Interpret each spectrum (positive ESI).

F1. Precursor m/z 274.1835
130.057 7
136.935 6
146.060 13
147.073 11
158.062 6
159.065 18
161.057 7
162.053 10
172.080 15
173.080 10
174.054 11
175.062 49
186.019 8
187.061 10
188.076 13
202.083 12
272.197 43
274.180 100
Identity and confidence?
Ion formula probably C17H24NO2+. This scan alone may not settle the call. It comes off at 7.9 min.

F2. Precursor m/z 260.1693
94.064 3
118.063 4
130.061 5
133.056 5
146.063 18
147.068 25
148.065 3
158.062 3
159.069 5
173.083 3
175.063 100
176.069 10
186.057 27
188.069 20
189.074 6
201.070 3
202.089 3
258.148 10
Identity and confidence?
Likely formula C16H21NO2 ([M+H]+, ion C16H22NO2+). It comes off at 7.7 min.
Structure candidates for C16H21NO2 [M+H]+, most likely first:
  2-heptyl-3-hydroxy-4(1H)-Quinolone, CCCCCCCc1nc2ccccc2c(O)c1O, p=0.24
  other, p=0.76
Assigned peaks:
  176.069 C10H10NO2+
  188.069 C11H10NO2+

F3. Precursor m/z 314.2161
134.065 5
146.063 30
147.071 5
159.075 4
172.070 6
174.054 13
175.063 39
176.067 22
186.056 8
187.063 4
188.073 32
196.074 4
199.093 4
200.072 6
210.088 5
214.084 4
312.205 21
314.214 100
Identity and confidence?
Likely metal adduct ion. It comes off at 7.6 min.

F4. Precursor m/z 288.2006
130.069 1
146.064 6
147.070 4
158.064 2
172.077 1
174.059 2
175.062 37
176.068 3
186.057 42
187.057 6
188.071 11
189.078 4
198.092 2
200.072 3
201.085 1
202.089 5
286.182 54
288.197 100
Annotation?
Reads as calcium adduct ion (CaC17H30N+). It comes off at 8.0 min.

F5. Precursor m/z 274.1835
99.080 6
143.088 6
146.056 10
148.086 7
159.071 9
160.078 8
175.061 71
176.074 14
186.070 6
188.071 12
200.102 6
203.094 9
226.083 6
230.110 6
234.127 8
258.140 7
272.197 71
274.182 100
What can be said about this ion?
Ion formula probably C17H24NO2+. This scan alone may not settle the call. It comes off at 7.7 min.

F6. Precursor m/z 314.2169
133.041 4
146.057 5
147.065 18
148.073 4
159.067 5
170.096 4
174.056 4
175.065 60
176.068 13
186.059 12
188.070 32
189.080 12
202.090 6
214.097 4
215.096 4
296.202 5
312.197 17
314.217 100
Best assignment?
Likely metal adduct ion. It comes off at 7.6 min.

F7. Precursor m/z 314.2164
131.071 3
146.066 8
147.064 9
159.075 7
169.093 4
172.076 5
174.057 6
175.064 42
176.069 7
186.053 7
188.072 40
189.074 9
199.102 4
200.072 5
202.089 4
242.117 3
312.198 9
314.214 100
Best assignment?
Likely metal adduct ion. It comes off at 7.6 min.

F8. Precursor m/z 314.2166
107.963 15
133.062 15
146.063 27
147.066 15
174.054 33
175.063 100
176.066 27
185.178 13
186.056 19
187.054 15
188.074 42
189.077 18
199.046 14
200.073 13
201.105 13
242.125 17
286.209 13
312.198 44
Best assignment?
Likely metal adduct ion. This scan alone may not settle the call. It comes off at 7.9 min.

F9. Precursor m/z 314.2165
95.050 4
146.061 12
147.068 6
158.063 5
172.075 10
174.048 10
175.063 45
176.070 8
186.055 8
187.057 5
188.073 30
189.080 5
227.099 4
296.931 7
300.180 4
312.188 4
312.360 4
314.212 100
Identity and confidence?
Reads as calcium adduct ion (CaC17H33NNa+). It comes off at 8.0 min.

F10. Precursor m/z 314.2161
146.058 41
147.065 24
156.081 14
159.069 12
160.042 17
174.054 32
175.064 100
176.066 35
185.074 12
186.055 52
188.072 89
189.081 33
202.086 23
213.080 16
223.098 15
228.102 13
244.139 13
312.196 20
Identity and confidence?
Likely metal adduct ion. This scan alone may not settle the call. It comes off at 7.9 min.

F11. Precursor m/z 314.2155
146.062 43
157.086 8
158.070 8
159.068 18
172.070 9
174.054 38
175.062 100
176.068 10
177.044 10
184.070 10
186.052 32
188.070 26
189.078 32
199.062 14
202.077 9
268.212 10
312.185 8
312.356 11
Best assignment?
Likely metal adduct ion. It comes off at 7.8 min.

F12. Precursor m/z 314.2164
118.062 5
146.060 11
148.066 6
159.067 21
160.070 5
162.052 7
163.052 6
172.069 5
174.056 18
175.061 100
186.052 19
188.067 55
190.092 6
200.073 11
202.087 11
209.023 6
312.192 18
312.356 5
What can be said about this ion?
Reads as calcium adduct ion (CaC17H33NNa+). It comes off at 7.7 min.

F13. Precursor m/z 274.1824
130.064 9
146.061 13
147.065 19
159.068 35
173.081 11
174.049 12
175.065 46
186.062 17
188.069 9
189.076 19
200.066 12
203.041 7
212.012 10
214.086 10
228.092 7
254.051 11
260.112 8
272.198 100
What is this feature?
Ion formula probably C17H24NO2+. This scan alone may not settle the call. It comes off at 7.9 min.

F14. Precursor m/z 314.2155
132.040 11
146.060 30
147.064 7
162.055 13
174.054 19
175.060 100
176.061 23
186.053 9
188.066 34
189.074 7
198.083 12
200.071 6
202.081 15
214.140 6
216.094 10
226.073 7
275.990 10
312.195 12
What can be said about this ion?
Likely metal adduct ion. It comes off at 7.8 min.

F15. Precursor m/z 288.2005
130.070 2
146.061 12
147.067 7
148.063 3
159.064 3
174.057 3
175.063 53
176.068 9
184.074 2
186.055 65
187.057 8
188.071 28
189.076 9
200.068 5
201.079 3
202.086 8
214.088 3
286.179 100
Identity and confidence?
Reads as calcium adduct ion (CaC17H30N+). It comes off at 7.7 min.

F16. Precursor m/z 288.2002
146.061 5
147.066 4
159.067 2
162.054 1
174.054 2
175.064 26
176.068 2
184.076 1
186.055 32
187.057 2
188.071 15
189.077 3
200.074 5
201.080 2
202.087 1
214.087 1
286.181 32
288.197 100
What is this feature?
Reads as calcium adduct ion (CaC17H30N+). It comes off at 7.8 min.

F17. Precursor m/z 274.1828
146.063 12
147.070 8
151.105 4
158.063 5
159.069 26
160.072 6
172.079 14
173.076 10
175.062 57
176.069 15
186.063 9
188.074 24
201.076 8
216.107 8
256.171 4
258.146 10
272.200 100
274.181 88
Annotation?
Ion formula probably C17H24NO2+. This scan alone may not settle the call. It comes off at 7.5 min.

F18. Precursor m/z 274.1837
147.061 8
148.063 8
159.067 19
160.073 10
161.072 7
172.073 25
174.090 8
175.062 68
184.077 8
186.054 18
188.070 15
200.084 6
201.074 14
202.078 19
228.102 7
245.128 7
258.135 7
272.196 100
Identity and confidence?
Ion formula probably C17H24NO2+. This scan alone may not settle the call. It comes off at 7.7 min.

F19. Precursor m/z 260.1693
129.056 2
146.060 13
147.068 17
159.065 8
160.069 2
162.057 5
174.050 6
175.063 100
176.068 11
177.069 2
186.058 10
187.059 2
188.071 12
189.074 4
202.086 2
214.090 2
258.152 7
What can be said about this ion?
Likely formula C16H21NO2 ([M+H]+, ion C16H22NO2+). It comes off at 7.9 min.
Structure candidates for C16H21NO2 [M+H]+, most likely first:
  2-heptyl-3-hydroxy-4(1H)-Quinolone, CCCCCCCc1nc2ccccc2c(O)c1O, p=0.25
  other, p=0.75
Assigned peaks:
  146.060 C9H8NO+
  162.057 C9H8NO2+
  188.071 C11H10NO2+

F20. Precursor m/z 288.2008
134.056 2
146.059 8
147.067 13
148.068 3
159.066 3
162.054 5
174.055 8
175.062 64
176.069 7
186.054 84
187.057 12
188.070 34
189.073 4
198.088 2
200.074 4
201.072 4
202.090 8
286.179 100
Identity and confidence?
Reads as calcium adduct ion (CaC17H30N+). It comes off at 7.7 min.

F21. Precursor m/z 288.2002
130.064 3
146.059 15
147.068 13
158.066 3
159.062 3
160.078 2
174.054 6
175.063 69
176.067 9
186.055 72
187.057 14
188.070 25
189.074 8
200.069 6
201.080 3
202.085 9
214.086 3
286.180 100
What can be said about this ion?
Reads as calcium adduct ion (CaC17H30N+). It comes off at 7.8 min.

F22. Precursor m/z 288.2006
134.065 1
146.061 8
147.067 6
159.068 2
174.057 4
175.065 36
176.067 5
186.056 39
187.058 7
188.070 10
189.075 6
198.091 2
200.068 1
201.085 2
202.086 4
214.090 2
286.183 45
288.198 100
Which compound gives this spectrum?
Reads as calcium adduct ion (CaC17H30N+). It comes off at 7.6 min.

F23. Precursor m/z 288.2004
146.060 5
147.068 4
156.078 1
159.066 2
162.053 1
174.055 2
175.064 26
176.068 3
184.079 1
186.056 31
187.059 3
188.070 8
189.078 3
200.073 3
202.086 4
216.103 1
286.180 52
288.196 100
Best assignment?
Reads as calcium adduct ion (CaC17H30N+). It comes off at 7.9 min.

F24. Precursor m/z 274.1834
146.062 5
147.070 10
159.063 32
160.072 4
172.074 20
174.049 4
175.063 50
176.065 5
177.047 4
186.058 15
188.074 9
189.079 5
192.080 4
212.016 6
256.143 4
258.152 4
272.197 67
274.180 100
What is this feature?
Ion formula probably C17H24NO2+. This scan alone may not settle the call. It comes off at 7.9 min.

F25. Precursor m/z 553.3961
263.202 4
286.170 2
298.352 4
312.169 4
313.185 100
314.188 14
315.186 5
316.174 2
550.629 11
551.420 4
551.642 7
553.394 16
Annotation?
Ion formula probably C30H58NaO5S+. This scan alone may not settle the call. It comes off at 7.6 min.
Structure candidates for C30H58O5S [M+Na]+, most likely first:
  Didodecyl 3,3'-sulphinylbispropionate, CCCCCCCCCCCCOC(=O)CC[S+]([O-])CCC(=O)OCCCCCCCCCCCC, p=0.20
  other, p=0.80
Assigned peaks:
  313.185 C17H29O3S+
  553.394 C30H58NaO5S+ (precursor)

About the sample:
Source: Pseudomonas aeruginosa
Mass spectrometer: microTOF LC
Preparation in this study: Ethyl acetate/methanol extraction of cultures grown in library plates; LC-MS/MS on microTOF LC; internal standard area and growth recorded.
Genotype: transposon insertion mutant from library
Strain: PA14
Extract: ethyl acetate/methanol
Project: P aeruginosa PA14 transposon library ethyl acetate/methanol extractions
